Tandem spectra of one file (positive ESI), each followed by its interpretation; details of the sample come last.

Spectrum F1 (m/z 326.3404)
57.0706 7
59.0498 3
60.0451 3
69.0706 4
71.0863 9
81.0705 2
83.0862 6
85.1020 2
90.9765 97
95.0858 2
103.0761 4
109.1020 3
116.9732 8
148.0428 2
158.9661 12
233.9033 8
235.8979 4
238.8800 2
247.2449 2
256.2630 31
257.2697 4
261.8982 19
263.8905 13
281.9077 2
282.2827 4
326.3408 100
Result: Ion formula probably C21H44NO+. This scan alone may not settle the call. Some main peaks are unassigned, so the spectrum may be mixed. Retention time: 5.9 min.

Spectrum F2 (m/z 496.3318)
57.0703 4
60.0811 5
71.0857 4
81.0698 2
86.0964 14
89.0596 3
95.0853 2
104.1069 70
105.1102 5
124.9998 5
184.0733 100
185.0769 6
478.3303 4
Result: Fragments with one fitting formula: 104.1069 C5H14NO+, 86.0964 C5H12N+. Often a marker: 104.1069 (choline); isomers are possible. Retention time: 5.6 min.

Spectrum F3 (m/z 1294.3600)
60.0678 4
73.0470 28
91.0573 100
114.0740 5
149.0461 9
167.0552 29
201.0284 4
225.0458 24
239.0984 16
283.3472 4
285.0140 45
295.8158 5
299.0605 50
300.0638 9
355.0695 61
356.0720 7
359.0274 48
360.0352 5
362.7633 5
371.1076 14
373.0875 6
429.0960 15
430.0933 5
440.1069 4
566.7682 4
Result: Reads as siloxane background ion. (p = 0.95). Retention time: 6.7 min.

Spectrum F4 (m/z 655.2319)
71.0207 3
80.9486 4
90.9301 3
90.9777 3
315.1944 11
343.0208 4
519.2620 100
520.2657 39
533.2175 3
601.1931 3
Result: Tentative formulas, best first: C32H40NaO13+ (78% of fragment height). Retention time: 6.4 min.

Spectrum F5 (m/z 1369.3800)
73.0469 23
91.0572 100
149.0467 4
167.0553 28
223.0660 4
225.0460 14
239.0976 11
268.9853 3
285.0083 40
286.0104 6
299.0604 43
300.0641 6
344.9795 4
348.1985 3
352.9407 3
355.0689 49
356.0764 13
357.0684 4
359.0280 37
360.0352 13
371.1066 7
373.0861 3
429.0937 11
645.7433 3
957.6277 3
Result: Reads as siloxane background ion. (p = 0.95). Retention time: 5.9 min.

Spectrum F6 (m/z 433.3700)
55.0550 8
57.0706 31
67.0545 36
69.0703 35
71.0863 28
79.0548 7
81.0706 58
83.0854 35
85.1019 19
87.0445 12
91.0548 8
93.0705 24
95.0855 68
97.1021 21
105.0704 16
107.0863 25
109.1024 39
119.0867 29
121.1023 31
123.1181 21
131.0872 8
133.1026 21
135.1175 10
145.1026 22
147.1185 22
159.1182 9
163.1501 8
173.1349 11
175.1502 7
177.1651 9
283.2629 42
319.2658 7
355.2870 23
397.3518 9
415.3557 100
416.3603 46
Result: Tentative formulas, best first: C28H49O3+ (60% of fragment height). If C28H49O3+: peaks explained: 415.3557 C28H47O2+, 283.2629 C18H35O2+, 135.1175 C10H15+, 107.0863 C8H11+, 105.0704 C8H9+, 97.1021 C7H13+, 95.0855 C7H11+, 93.0705 C7H9+, 91.0548 C7H7+, 87.0445 C4H7O2+, 85.1019 C6H13+, 83.0854 C6H11+, 81.0706 C6H9+, 79.0548 C6H7+, 71.0863 C5H11+, 69.0703 C5H9+, 67.0545 C5H7+, 57.0706 C4H9+, 55.0550 C4H7+. Retention time: 5.7 min.

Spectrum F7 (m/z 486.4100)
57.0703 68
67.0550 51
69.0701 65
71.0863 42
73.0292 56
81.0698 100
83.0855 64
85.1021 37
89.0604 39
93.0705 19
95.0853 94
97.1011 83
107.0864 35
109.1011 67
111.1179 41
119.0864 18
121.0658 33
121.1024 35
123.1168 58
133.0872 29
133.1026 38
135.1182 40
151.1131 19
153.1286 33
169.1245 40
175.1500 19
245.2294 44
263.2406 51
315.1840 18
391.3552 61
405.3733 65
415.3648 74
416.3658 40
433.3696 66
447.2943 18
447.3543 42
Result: Fragments with one fitting formula: 123.1168 C9H15+, 119.0864 C9H11+, 109.1011 C8H13+, 107.0864 C8H11+, 97.1011 C7H13+, 95.0853 C7H11+, 93.0705 C7H9+, 89.0604 C4H9O2+, 85.1021 C6H13+, 83.0855 C6H11+, 81.0698 C6H9+, 73.0292 C3H5O2+, 71.0863 C5H11+, 69.0701 C5H9+, 67.0550 C5H7+, 57.0703 C4H9+. Often a marker: 89.0604 (polyethylene glycol unit); isomers are possible. Retention time: 5.7 min.

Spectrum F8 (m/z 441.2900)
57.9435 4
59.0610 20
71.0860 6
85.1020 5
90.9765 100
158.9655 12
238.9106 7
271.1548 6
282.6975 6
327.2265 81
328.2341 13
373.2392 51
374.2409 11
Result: Fragments with one fitting formula: 85.1020 C6H13+, 71.0860 C5H11+, 59.0610 C2H7N2+. Retention time: 6.1 min.

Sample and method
Organism: Homo sapiens
Acquired on: Q Exactive
Preparation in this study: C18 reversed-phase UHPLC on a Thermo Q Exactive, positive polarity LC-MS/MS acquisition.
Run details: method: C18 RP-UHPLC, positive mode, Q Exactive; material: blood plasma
Data set: ONR HumanStudy
Repository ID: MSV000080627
